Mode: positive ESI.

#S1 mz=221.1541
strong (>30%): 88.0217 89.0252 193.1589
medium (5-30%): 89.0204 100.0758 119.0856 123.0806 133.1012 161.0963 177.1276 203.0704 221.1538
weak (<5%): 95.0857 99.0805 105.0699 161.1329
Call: Composition C14H21O2+; not identified further. Some main peaks are unassigned, so the spectrum may be mixed. Eluted at 7.0 min.

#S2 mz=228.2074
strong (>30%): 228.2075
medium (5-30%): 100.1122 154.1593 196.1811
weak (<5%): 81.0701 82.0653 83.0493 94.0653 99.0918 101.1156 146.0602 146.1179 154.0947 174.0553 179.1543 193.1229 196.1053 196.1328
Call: Tentative composition C12H26N3O+. Eluted at 6.5 min.
Annotated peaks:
- 81.0701 C6H9+ (C6H17N3O lost)
- 82.0653 C5H8N+ (C7H18N2O lost)
- 83.0493 C5H7O+ (C7H19N3 lost)
- 94.0653 C6H8N+ (C6H18N2O lost)
- 99.0918 C5H11N2+ (C7H15NO lost)
- 100.1122 C6H14N+ (C6H12N2O lost)
- 154.1593 C10H20N+ (C2H6N2O lost)
- 179.1543 C11H19N2+ (CH7NO lost)
- 196.1811 C11H22N3+ (CH4O lost)
- 228.2075 C12H26N3O+ precursor

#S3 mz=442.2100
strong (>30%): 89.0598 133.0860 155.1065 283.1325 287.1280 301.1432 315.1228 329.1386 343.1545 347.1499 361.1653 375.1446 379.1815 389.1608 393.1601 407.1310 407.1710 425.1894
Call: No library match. Formula: undetermined. Fragments with one fitting formula: 155.1065 C9H15O2+, 133.0860 C6H13O3+, 89.0598 C4H9O2+. Eluted at 5.7 min.

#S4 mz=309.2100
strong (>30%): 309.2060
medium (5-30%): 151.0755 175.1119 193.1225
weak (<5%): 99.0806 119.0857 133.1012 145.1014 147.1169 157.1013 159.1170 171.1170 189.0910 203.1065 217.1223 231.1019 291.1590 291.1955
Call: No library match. Formula: undetermined. Fragments with one fitting formula: 159.1170 C12H15+, 147.1169 C11H15+, 145.1014 C11H13+, 133.1012 C10H13+, 119.0857 C9H11+, 99.0806 C6H11O+. Eluted at 6.4 min.

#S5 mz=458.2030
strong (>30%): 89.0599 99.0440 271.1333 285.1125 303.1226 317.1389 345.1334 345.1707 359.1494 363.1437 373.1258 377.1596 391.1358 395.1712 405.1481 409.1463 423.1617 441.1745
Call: C21H32NO10+; most likely C21H28O10 as [M+NH4]+. No structure assigned. Eluted at 6.2 min.
Annotated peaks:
- 89.0599 C4H9O2+
- 99.0440 C5H7O2+
- 317.1389 C18H21O5+ (C3H11NO5 lost)
- 345.1334 C19H21O6+ (C2H11NO4 lost)
- 345.1707 C20H25O5+ (CH7NO5 lost)
- 359.1494 C20H23O6+ (CH9NO4 lost)
- 363.1437 C19H23O7+ (C2H9NO3 lost)
- 377.1596 C20H25O7+ (CH7NO3 lost)
- 395.1712 C20H27O8+ (CH5NO2 lost)

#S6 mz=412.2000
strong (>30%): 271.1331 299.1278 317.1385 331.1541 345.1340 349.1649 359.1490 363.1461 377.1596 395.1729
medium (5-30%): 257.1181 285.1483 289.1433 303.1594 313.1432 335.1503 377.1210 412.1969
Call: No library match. Formula: undetermined. Neutral losses: NH3 to 395.1729. Eluted at 5.8 min.

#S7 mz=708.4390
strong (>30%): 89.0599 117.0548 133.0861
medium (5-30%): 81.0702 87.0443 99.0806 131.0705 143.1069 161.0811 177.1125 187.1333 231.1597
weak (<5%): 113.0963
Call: Tentative composition C31H66NO16+. Eluted at 6.4 min.
Annotated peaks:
- 81.0702 C6H9+
- 87.0443 C4H7O2+
- 89.0599 C4H9O2+
- 99.0806 C6H11O+
- 113.0963 C7H13O+
- 117.0548 C5H9O3+
- 131.0705 C6H11O3+
- 133.0861 C6H13O3+
- 143.1069 C8H15O2+
- 161.0811 C7H13O4+
- 177.1125 C8H17O4+
- 187.1333 C10H19O3+
- 231.1597 C12H23O4+

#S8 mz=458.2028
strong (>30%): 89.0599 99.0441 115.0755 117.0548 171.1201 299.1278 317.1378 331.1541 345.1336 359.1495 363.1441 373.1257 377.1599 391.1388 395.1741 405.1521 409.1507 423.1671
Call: C21H32NO10+; most likely C21H28O10 as [M+NH4]+. No structure assigned. Eluted at 5.7 min.
Annotated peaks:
- 89.0599 C4H9O2+
- 99.0441 C5H7O2+
- 115.0755 C6H11O2+
- 117.0548 C5H9O3+
- 299.1278 C18H19O4+ (C3H13NO6 lost)
- 317.1378 C18H21O5+ (C3H11NO5 lost)
- 331.1541 C19H23O5+ (C2H9NO5 lost)
- 345.1336 C19H21O6+ (C2H11NO4 lost)
- 359.1495 C20H23O6+ (CH9NO4 lost)
- 363.1441 C19H23O7+ (C2H9NO3 lost)
- 377.1599 C20H25O7+ (CH7NO3 lost)
- 391.1388 C20H23O8+ (CH9NO2 lost)
- 409.1507 C20H25O9+ (CH7NO lost)

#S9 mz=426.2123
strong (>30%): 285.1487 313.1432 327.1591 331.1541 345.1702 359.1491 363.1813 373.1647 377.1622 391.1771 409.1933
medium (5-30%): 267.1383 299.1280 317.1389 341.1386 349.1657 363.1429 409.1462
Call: C21H32NO8+; most likely C21H28O8 as [M+NH4]+. No structure assigned. Eluted at 6.6 min.
Annotated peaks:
- 267.1383 C18H19O2+ (C3H13NO6 lost)
- 285.1487 C18H21O3+ (C3H11NO5 lost)
- 299.1280 C18H19O4+ (C3H13NO4 lost)
- 313.1432 C19H21O4+ (C2H11NO4 lost)
- 317.1389 C18H21O5+ (C3H11NO3 lost)
- 327.1591 C20H23O4+ (CH9NO4 lost)
- 331.1541 C19H23O5+ (C2H9NO3 lost)
- 341.1386 C20H21O5+ (CH11NO3 lost)
- 345.1702 C20H25O5+ (CH7NO3 lost)
- 349.1657 C19H25O6+ (C2H7NO2 lost)
- 359.1491 C20H23O6+ (CH9NO2 lost)
- 363.1813 C20H27O6+ (CH5NO2 lost)
- 373.1647 C21H25O6+ (2 H2O + NH3 lost)

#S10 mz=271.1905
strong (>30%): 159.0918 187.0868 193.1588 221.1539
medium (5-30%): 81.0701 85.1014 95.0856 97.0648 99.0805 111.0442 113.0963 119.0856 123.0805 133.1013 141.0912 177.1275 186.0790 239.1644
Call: C15H27O4+; most likely C15H26O4 as [M+H]+. No structure assigned. This scan alone may not settle the call. Eluted at 7.0 min.
Annotated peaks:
- 81.0701 C6H9+ (C9H18O4 lost)
- 85.1014 C6H13+ (C9H14O4 lost)
- 95.0856 C7H11+ (C8H16O4 lost)
- 97.0648 C6H9O+ (C9H18O3 lost)
- 99.0805 C6H11O+ (C9H16O3 lost)
- 111.0442 C6H7O2+ (C9H20O2 lost)
- 113.0963 C7H13O+ (C8H14O3 lost)
- 119.0856 C9H11+ (C6H16O4 lost)
- 123.0805 C8H11O+ (C7H16O3 lost)
- 133.1013 C10H13+ (C5H14O4 lost)
- 141.0912 C8H13O2+ (C7H14O2 lost)
- 177.1275 C12H17O+ (C3H10O3 lost)
- 193.1588 C13H21O+ (C2H6O3 lost)
- 221.1539 C14H21O2+ (CH6O2 lost)
- 239.1644 C14H23O3+ (CH4O lost)

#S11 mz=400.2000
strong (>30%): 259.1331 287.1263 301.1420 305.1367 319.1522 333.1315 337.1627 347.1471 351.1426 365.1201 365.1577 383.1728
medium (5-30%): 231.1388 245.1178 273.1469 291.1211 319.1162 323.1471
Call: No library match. Formula: undetermined. Neutral losses: NH3 to 383.1728. Eluted at 5.9 min.

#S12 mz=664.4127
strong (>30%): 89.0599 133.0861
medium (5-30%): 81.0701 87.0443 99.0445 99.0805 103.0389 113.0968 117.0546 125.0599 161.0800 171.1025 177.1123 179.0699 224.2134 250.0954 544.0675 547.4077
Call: C29H62NO15+; most likely C29H58O15 as [M+NH4]+. No structure assigned. Eluted at 6.4 min.
Annotated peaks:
- 81.0701 C6H9+
- 87.0443 C4H7O2+
- 89.0599 C4H9O2+
- 99.0445 C5H7O2+
- 99.0805 C6H11O+
- 103.0389 C4H7O3+
- 113.0968 C7H13O+
- 117.0546 C5H9O3+
- 125.0599 C7H9O2+
- 133.0861 C6H13O3+
- 171.1025 C9H15O3+
- 177.1123 C8H17O4+
- 179.0699 C10H11O3+

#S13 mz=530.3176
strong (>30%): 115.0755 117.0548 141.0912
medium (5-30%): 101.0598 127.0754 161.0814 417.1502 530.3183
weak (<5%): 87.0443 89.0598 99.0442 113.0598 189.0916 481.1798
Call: C23H48NO12+; most likely C23H44O12 as [M+NH4]+. No structure assigned. Class: Carboxylic acids and derivatives. Eluted at 6.8 min.
Annotated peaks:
- 87.0443 C4H7O2+
- 89.0598 C4H9O2+
- 99.0442 C5H7O2+
- 101.0598 C5H9O2+
- 113.0598 C6H9O2+
- 115.0755 C6H11O2+
- 117.0548 C5H9O3+
- 127.0754 C7H11O2+
- 141.0912 C8H13O2+
- 161.0814 C7H13O4+
- 189.0916 C12H13O2+
- 530.3183 C23H48NO12+ precursor
Chance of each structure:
- C=COCCOCCOCCOCCOCCOCCOCCOCCOCCOCC(=O)OC as [M+NH4]+, p=39%
- COC(=O)COCCOCCOCCOCCOCCOCCOCCOCCOCCOCCN as [M+H]+, p=3%
- COC(=O)COCCOCCOCCOCCOCCOCCOCCOCC(=O)OC(C)(C)C as [M+NH4]+, p=3%
- other, p=55%

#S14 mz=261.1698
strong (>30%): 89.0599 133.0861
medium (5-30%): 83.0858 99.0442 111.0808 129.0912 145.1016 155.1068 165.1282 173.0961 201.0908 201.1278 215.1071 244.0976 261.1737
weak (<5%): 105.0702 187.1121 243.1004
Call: C13H25O5+; most likely C13H24O5 as [M+H]+. No structure assigned. Eluted at 6.5 min.
Annotated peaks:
- 83.0858 C6H11+ (C7H14O5 lost)
- 89.0599 C4H9O2+ (C9H16O3 lost)
- 99.0442 C5H7O2+ (C8H18O3 lost)
- 105.0702 C8H9+ (C5H16O5 lost)
- 111.0808 C7H11O+ (C6H14O4 lost)
- 129.0912 C7H13O2+ (C6H12O3 lost)
- 133.0861 C6H13O3+ (C7H12O2 lost)
- 145.1016 C11H13+ (C2H12O5 lost)
- 155.1068 C9H15O2+ (C4H10O3 lost)
- 165.1282 C11H17O+ (C2H8O4 lost)
- 173.0961 C12H13O+ (CH12O4 lost)

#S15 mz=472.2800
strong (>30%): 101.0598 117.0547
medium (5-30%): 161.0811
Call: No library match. Ranked ion formulas (unconfirmed): C22H44NNaO6P+, score 0.24. Fragments with one fitting formula: 161.0811 C7H13O4+, 117.0547 C5H9O3+, 101.0598 C5H9O2+. Eluted at 6.1 min.

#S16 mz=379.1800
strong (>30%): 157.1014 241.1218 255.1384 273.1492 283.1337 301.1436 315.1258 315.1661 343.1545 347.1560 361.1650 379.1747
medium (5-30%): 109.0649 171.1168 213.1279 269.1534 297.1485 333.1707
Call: Likely calcium adduct ion: CaC16H34NO4Cl+. Eluted at 6.5 min.

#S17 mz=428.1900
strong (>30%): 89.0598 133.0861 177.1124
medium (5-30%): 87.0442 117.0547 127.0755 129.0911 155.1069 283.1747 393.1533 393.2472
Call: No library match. Ranked ion formulas (unconfirmed): C18H31NNaO9+, score 0.31. Fragments with one fitting formula: 155.1069 C9H15O2+, 133.0861 C6H13O3+, 129.0911 C7H13O2+, 127.0755 C7H11O2+, 117.0547 C5H9O3+, 89.0598 C4H9O2+, 87.0442 C4H7O2+. Eluted at 5.6 min.

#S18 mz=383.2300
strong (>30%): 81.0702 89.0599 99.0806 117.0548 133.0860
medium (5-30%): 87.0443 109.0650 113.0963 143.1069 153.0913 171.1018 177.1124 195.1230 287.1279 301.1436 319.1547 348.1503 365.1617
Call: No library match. Formula: undetermined. Fragments with one fitting formula: 171.1018 C9H15O3+, 153.0913 C9H13O2+, 143.1069 C8H15O2+, 133.0860 C6H13O3+, 117.0548 C5H9O3+, 113.0963 C7H13O+, 109.0650 C7H9O+, 99.0806 C6H11O+, 89.0599 C4H9O2+, 87.0443 C4H7O2+, 81.0702 C6H9+. Eluted at 5.4 min.

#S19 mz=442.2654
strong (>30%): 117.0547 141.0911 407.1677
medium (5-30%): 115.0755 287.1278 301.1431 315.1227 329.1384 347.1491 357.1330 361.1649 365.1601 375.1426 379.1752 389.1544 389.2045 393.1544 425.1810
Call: C19H40NO10+; most likely C19H36O10 as [M+NH4]+. No structure assigned. Some main peaks are unassigned, so the spectrum may be mixed. Eluted at 6.6 min.

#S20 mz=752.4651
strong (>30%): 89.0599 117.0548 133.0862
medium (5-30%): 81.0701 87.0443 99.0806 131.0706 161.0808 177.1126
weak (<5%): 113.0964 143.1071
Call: Tentative composition C33H70NO17+. Eluted at 6.5 min.
Annotated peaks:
- 81.0701 C6H9+
- 87.0443 C4H7O2+
- 89.0599 C4H9O2+
- 99.0806 C6H11O+
- 113.0964 C7H13O+
- 117.0548 C5H9O3+
- 131.0706 C6H11O3+
- 133.0862 C6H13O3+
- 143.1071 C8H15O2+
- 161.0808 C7H13O4+
- 177.1126 C8H17O4+

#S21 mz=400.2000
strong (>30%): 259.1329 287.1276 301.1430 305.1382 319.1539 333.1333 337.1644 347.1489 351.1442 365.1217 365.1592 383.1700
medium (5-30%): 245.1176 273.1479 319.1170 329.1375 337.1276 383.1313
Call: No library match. Formula: undetermined. Eluted at 5.6 min.

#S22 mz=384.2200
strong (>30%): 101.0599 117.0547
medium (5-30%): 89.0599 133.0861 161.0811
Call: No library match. Ranked ion formulas (unconfirmed): C20H34NO4S+, score 0.28. Fragments with one fitting formula: 161.0811 C7H13O4+, 133.0861 C6H13O3+, 117.0547 C5H9O3+, 101.0599 C5H9O2+, 89.0599 C4H9O2+. Eluted at 5.8 min.

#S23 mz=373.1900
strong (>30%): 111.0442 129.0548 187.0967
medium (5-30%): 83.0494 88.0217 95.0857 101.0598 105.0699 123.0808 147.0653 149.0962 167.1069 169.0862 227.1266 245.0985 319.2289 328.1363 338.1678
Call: Possibly a dimer of the ion at 187.0967. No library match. Formula: undetermined. Fragments with one fitting formula: 169.0862 C9H13O3+, 167.1069 C10H15O2+, 149.0962 C10H13O+, 147.0653 C6H11O4+, 129.0548 C6H9O3+, 123.0808 C8H11O+, 111.0442 C6H7O2+, 105.0699 C8H9+, 101.0598 C5H9O2+, 95.0857 C7H11+, 83.0494 C5H7O+. Eluted at 6.8 min.

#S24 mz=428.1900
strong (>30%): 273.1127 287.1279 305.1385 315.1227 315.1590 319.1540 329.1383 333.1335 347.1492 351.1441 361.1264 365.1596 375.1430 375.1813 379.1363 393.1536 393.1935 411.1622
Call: C20H30NO9+; most likely C20H26O9 as [M+NH4]+. No structure assigned. Eluted at 6.2 min.
Annotated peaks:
- 287.1279 C17H19O4+ (C3H11NO5 lost)
- 305.1385 C17H21O5+ (C3H9NO4 lost)
- 315.1227 C18H19O5+ (C2H11NO4 lost)
- 315.1590 C19H23O4+ (CH7NO5 lost)
- 319.1540 C18H23O5+ (C2H7NO4 lost)
- 329.1383 C19H21O5+ (CH9NO4 lost)
- 333.1335 C18H21O6+ (C2H9NO3 lost)
- 347.1492 C19H23O6+ (CH7NO3 lost)
- 351.1441 C18H23O7+ (C2H7NO2 lost)
- 365.1596 C19H25O7+ (CH5NO2 lost)

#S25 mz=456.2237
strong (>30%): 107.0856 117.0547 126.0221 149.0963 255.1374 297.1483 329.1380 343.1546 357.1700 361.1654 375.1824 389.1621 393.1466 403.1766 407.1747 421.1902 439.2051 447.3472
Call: C22H34NO9+; most likely C22H30O9 as [M+NH4]+. No structure assigned. Eluted at 6.6 min.

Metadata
Source given for the study: environmental samples
Instrument: Q Exactive
Setting: coral reef, Moorea
Material: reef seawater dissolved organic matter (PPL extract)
Extract: solid-phase extraction (PPL)
Study: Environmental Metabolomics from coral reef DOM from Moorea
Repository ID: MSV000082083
